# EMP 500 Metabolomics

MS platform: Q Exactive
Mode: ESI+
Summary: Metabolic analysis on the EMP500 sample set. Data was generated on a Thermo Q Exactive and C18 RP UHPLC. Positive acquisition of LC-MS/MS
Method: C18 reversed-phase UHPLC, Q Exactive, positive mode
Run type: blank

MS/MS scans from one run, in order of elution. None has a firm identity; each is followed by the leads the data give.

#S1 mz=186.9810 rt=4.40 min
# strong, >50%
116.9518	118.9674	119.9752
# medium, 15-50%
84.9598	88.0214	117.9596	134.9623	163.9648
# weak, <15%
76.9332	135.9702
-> Reads as inorganic or metal-containing ion. Estimated probability 0.80.

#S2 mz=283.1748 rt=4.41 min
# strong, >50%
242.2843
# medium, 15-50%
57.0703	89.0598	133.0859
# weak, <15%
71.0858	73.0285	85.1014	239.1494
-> Composition C12H27O7+; not identified further. A better scan would help confirm this. Much of the strong signal is not assigned to this ion.

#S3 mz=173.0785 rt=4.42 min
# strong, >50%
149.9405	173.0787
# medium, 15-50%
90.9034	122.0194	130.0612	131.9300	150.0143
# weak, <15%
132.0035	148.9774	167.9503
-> Ion formula probably C6H14NaO4+. A better scan would help confirm this. Much of the strong signal is not assigned to this ion.

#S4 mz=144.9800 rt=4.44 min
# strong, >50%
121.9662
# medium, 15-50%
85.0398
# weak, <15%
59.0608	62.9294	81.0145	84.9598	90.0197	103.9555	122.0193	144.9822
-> No confident formula. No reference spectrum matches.

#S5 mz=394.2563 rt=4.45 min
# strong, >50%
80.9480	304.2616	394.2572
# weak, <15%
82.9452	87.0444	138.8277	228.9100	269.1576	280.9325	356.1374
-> Ion formula probably C22H36NO5+. A better scan would help confirm this.

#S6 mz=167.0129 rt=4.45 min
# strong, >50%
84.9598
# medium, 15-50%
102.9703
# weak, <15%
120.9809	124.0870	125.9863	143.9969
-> Reads as inorganic or metal-containing ion. Estimated probability 0.80.

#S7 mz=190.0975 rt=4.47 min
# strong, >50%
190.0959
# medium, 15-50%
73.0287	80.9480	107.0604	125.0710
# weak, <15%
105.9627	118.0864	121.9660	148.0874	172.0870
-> Precursor loses H2O to 172.0870, C2H2O to 148.0874. By mass alone: 172.0870 C10H10N3+, 107.0604 C6H7N2+. No confident formula. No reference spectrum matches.

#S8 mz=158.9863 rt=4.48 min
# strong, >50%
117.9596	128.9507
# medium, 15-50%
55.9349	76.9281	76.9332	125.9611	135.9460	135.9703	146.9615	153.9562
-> Reads as inorganic or metal-containing ion. Estimated probability 0.80.

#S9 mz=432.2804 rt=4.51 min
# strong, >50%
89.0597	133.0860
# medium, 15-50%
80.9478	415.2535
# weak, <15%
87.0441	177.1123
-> Precursor loses NH3 to 415.2535. Assigned ions: 415.2535 C18H39O10+, 177.1123 C8H17O4+, 133.0860 C6H13O3+, 89.0597 C4H9O2+. Likely Nonaethylene glycol, OCCOCCOCCOCCOCCOCCOCCOCCOCCO (C18H38O10, [M+NH4]+). Likely class: Organooxygen compounds. Estimated probability 0.87.
Structure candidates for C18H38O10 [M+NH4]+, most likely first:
Nonaethylene glycol, OCCOCCOCCOCCOCCOCCOCCOCCOCCO 0.87
other 0.13

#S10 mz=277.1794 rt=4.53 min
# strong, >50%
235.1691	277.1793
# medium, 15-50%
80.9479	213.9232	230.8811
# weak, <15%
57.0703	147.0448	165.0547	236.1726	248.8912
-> Precursor loses C2H2O to 235.1691. Peaks explained: 235.1691 C15H23O2+, 147.0448 C9H7O2+. Ion formula probably C17H25O3+. Estimated probability 0.90.
Structure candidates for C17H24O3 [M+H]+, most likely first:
(2,6-ditert-butyl-4-formylphenyl) acetate, CC(=O)Oc1c(C(C)(C)C)cc(C=O)cc1C(C)(C)C 0.20
(3,6-ditert-butyl-2-formylphenyl) acetate, CC(=O)Oc1c(C(C)(C)C)ccc(C(C)(C)C)c1C=O 0.15
5,6-dibutoxy-2,3-dihydroinden-1-one, CCCCOc1cc2c(cc1OCCCC)C(=O)CC2 0.12
other 0.53

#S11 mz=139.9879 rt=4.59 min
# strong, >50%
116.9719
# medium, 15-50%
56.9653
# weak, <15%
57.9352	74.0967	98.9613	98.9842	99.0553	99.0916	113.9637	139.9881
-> Reads as inorganic or metal-containing ion. Estimated probability 0.80.

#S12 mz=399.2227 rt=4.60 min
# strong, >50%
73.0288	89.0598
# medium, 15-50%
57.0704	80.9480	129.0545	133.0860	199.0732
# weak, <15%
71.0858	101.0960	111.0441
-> Ion C17H35O10+, likely [M+H]+ of C17H34O10; structure open. A better scan would help confirm this. Estimated probability 0.85.
Structure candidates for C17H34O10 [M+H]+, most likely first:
O=COCCOCCOCCOCCOCCOCCOCCOCCO (in silico) 0.13
O=C(O)CCOCCOCCOCCOCCOCCOCCOCCO 0.12
other 0.75

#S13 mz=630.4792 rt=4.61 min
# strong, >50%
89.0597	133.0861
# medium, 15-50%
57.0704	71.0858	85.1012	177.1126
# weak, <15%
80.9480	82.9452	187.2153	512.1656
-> Fragments: 177.1126 C8H17O4+, 133.0861 C6H13O3+, 89.0597 C4H9O2+, 85.1012 C6H13+, 71.0858 C5H11+, 57.0704 C4H9+. [M+NH4]+ of C31H64O11; a weak lead is CCCCCCCCCCCOCCOCCOCCOCCOCCOCCOCCOCCOCCOCCO or something close to it. Likely class: Organooxygen compounds. Estimated probability 0.58.
Structure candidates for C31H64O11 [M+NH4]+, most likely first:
CCCCCCCCCCCOCCOCCOCCOCCOCCOCCOCCOCCOCCOCCO 0.58
other 0.42

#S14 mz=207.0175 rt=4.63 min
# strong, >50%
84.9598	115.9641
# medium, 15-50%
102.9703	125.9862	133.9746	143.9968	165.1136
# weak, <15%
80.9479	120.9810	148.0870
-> Reads as inorganic or metal-containing ion. Estimated probability 0.80.

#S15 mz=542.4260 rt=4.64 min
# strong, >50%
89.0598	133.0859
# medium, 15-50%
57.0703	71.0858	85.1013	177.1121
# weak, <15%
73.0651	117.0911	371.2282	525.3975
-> Peaks explained: 133.0859 C6H13O3+, 89.0598 C4H9O2+, 71.0858 C5H11+. [M+NH4]+ of C27H56O9; a weak lead is CCCCCCCCCCCOCCOCCOCCOCCOCCOCCOCCOCCO or something close to it. Likely class: Organooxygen compounds. Estimated probability 0.61.
Structure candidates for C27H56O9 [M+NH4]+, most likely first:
CCCCCCCCCCCOCCOCCOCCOCCOCCOCCOCCOCCO 0.61
other 0.39

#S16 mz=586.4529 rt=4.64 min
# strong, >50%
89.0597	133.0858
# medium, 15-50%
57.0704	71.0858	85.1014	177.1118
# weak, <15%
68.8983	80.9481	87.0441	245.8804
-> Main product ions: 133.0858 C6H13O3+, 89.0597 C4H9O2+, 85.1014 C6H13+. [M+NH4]+ of C29H60O10; a weak lead is CCCCCCCCCCCOCCOCCOCCOCCOCCOCCOCCOCCOCCO or something close to it. Likely class: Organooxygen compounds. Estimated probability 0.53.
Structure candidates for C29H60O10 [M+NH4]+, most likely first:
CCCCCCCCCCCOCCOCCOCCOCCOCCOCCOCCOCCOCCO 0.53
other 0.47

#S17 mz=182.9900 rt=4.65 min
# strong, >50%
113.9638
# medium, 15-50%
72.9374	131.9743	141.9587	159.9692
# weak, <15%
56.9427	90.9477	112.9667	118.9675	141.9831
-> Reads as inorganic or metal-containing ion. Estimated probability 0.80.

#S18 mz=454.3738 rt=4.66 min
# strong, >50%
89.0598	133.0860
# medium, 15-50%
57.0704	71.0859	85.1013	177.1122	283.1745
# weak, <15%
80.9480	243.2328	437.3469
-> Precursor loses NH3 to 437.3469. Fragment formulas: 283.1745 C12H27O7+, 133.0860 C6H13O3+, 89.0598 C4H9O2+, 57.0704 C4H9+. [M+NH4]+ of C23H48O7; a weak lead is CCCCCCCCCCCOCCOCCOCCOCCOCCOCCO or something close to it. Likely class: Organooxygen compounds. Estimated probability 0.67.
Structure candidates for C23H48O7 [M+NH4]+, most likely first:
CCCCCCCCCCCOCCOCCOCCOCCOCCOCCO 0.67
other 0.33

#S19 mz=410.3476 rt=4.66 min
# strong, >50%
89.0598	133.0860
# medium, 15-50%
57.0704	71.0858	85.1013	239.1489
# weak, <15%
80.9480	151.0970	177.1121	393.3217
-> Precursor loses NH3 to 393.3217. Fragments: 239.1489 C10H23O6+, 71.0858 C5H11+, 57.0704 C4H9+. [M+NH4]+ of C21H44O6; a weak lead is 2-[2-[2-[2-(2-undecoxyethoxy)ethoxy]ethoxy]ethoxy]ethanol, CCCCCCCCCCCOCCOCCOCCOCCOCCO or something close to it. Estimated probability 0.58.
Structure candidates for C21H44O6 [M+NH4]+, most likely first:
2-[2-[2-[2-(2-undecoxyethoxy)ethoxy]ethoxy]ethoxy]ethanol, CCCCCCCCCCCOCCOCCOCCOCCOCCO 0.58
CC(C)CCCCCCCCOCCOCCOCCOCCOCCO 0.06
CCCCCCCC(C)CCOCCOCCOCCOCCOCCO 0.05
CCC(C)CCCCCCCOCCOCCOCCOCCOCCO 0.05
other 0.26

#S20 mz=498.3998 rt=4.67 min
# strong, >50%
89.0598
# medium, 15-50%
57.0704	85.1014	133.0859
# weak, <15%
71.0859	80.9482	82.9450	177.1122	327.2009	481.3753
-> Assigned ions: 133.0859 C6H13O3+, 89.0598 C4H9O2+. [M+NH4]+ of C25H52O8; a weak lead is CCCCCCCCCCCOCCOCCOCCOCCOCCOCCOCCO or something close to it. Estimated probability 0.70.
Structure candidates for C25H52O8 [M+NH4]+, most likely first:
CCCCCCCCCCCOCCOCCOCCOCCOCCOCCOCCO 0.70
other 0.30

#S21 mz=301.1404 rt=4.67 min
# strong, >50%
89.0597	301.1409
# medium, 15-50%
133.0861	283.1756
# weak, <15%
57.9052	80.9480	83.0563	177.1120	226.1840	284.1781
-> Ion formula probably C16H22NaO4+. A better scan would help confirm this. Estimated probability 0.81.

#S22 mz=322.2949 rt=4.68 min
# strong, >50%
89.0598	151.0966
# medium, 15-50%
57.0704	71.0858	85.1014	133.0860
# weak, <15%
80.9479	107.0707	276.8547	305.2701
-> Precursor loses NH3 to 305.2701. Fragments: 305.2701 C17H37O4+, 151.0966 C6H15O4+, 107.0707 C4H11O3+, 85.1014 C6H13+, 71.0858 C5H11+, 57.0704 C4H9+. Likely 2-[2-(2-undecoxyethoxy)ethoxy]ethanol, CCCCCCCCCCCOCCOCCOCCO or a close isomer (C17H36O4, [M+NH4]+). Likely class: Organooxygen compounds. Estimated probability 0.72.
Structure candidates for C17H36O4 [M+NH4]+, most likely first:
2-[2-(2-undecoxyethoxy)ethoxy]ethanol, CCCCCCCCCCCOCCOCCOCCO 0.72
other 0.28

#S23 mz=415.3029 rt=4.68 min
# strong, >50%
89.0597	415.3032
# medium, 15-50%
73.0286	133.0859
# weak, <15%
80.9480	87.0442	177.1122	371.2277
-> [M+Na]+ of C21H44O6; a weak lead is 2-[2-[2-[2-(2-undecoxyethoxy)ethoxy]ethoxy]ethoxy]ethanol, CCCCCCCCCCCOCCOCCOCCOCCOCCO or something close to it. Likely class: Organooxygen compounds. This ion alone may not settle the call. Estimated probability 0.59.

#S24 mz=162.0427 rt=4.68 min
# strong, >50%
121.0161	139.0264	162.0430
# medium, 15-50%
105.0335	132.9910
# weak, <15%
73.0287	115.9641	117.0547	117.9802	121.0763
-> Probably not a sample metabolite as such: calcium adduct ion, CaC2H10N4O2+. Estimated probability 0.67.

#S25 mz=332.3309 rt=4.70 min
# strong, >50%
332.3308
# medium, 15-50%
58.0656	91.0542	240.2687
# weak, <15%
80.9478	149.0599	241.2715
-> Fragments: 240.2687 C16H34N+, 91.0542 C7H7+, 58.0656 C3H8N+. Likely Benzyl-dimethyl-tetradecylammonium, CCCCCCCCCCCCCC[N+](C)(C)Cc1ccccc1 or a close isomer (C23H42N, [M]+). Likely class: Benzene and substituted derivatives. Estimated probability 0.86.
Structure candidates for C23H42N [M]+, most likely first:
Benzyl-dimethyl-tetradecylammonium, CCCCCCCCCCCCCC[N+](C)(C)Cc1ccccc1 0.86
other 0.14

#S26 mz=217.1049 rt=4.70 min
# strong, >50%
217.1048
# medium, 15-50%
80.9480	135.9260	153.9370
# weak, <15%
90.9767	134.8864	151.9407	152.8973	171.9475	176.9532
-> Reads as inorganic or metal-containing ion. Estimated probability 0.80.

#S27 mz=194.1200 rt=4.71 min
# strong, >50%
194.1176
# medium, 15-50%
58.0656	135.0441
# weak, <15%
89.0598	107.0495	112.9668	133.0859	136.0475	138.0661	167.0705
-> Main product ions: 135.0441 C8H7O2+, 107.0495 C7H7O+, 58.0656 C3H8N+. Ion C11H16NO2+, likely [M+H]+ of C11H15NO2; structure open. Estimated probability 0.82.
Structure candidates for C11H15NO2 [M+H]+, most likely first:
Butyl 4-aminobenzoate, CCCCOC(=O)c1ccc(N)cc1 0.20
pentyl pyridine-4-carboxylate, CCCCCOC(=O)c1ccncc1 0.04
other 0.76

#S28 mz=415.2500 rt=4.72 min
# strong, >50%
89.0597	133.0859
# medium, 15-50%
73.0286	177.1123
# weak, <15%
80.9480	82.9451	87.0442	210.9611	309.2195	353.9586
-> By mass alone: 133.0859 C6H13O3+, 89.0597 C4H9O2+, 73.0286 C3H5O2+. Often a marker: 133.0859 (polyethylene glycol unit), 89.0597 (polyethylene glycol unit); isomers are possible. Formula candidates: C22H39O5S+ (66% of fragment height). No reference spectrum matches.

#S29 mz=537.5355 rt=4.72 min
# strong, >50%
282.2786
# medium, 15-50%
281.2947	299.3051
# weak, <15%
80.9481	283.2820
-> Assigned ions: 299.3051 C18H39N2O+, 282.2786 C18H36NO+, 281.2947 C18H37N2+. [M+H]+ of C34H68N2O2; a weak lead is N-[2-(hexadecanoylamino)ethyl]hexadecanamide, CCCCCCCCCCCCCCCC(=O)NCCNC(=O)CCCCCCCCCCCCCCC or something close to it. Likely class: Fatty Acyls. Estimated probability 0.67.
Structure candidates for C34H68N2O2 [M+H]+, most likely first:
N-[2-(hexadecanoylamino)ethyl]hexadecanamide, CCCCCCCCCCCCCCCC(=O)NCCNC(=O)CCCCCCCCCCCCCCC 0.67
other 0.33

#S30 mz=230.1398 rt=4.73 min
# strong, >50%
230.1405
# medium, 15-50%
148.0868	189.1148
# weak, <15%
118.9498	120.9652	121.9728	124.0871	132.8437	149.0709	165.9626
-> Composition C12H16N5+; not identified further. A better scan would help confirm this.
